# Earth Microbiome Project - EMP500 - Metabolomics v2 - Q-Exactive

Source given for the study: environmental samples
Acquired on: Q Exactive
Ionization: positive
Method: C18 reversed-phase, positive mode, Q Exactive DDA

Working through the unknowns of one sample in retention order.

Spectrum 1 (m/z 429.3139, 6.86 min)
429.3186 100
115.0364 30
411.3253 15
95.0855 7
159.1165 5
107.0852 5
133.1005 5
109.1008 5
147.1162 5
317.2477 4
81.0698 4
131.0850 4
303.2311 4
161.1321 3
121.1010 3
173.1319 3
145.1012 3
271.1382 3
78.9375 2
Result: Low-mass fragments fit 173.1319 C13H17+, 161.1321 C12H17+, 159.1165 C12H15+, 145.1012 C11H13+, 131.0850 C10H11+, 121.1010 C9H13+, 109.1008 C8H13+, 107.0852 C8H11+, 95.0855 C7H11+, 81.0698 C6H9+. No confident formula. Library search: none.

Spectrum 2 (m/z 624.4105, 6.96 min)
409.3098 100
469.3305 85
253.1952 71 C19H25+
349.2888 64
95.0855 43 C7H11+
147.1168 40 C11H15+
239.1794 36 C18H23+
313.2161 31 C21H29O2+
159.1170 31 C12H15+
107.0855 27 C8H11+
529.3514 25 C32H49O6+ (C2H9NO3 lost)
145.1010 24 C11H13+
213.1637 24 C16H21+
281.2265 24 C21H29+
133.1009 23 C10H13+
135.1167 22 C10H15+
121.1013 21 C9H13+
215.1797 20 C16H23+
201.1638 19 C15H21+
171.1169 18 C13H15+
199.1482 18 C15H19+
81.0700 17 C6H9+
255.2102 17 C19H27+
211.1474 16 C16H19+
105.0699 15 C8H9+
227.1794 15 C17H23+
157.1011 14 C12H13+
161.1324 13 C12H17+
173.1322 13 C13H17+
109.1015 13 C8H13+
225.1654 13
131.0855 13 C10H11+
149.1328 13 C11H17+
93.0698 12 C7H9+
187.1477 12 C14H19+
143.0854 12 C11H11+
Result: Likely formula C34H54O9 ([M+NH4]+, ion C34H58NO9+). This ion alone may not settle the call. (p = 0.92)

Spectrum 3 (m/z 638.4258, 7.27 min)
483.3446 100
253.1950 58 C19H25+
423.3249 27
109.1011 25 C8H13+
159.1168 23 C12H15+
81.0701 21 C6H9+
133.1009 18 C10H13+
147.1165 18 C11H15+
161.1325 18 C12H17+
95.0855 18 C7H11+
107.0853 18 C8H11+
543.3671 17 C33H51O6+ (C2H9NO3 lost)
199.1481 13 C15H19+
363.3055 13
185.1326 12 C14H17+
171.1170 12 C13H15+
227.1787 12 C17H23+
213.1643 12 C16H21+
145.1008 11 C11H13+
251.1788 11 C19H23+
197.1319 11 C15H17+
135.1161 11 C10H15+
201.1642 10 C15H21+
121.1011 10 C9H13+
173.1319 10 C13H17+
143.0855 10 C11H11+
119.0857 10 C9H11+
67.0549 7 C5H7+
157.1004 7 C12H13+
69.0704 6 C5H9+
61.0709 5
Result: The ion is C35H60NO9+. Likely class: Steroids and steroid derivatives. (p = 1.00)

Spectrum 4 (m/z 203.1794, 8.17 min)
203.1796 100 C15H23+ precursor
147.1166 99 C11H15+ (C4H8 lost)
111.9685 56
129.9787 38
105.0700 36 C8H9+ (C7H14 lost)
119.0858 27 C9H11+ (C6H12 lost)
113.8721 17
58.0209 16
Result: Best ion formula, uncertain: C15H23+. (p = 0.88)
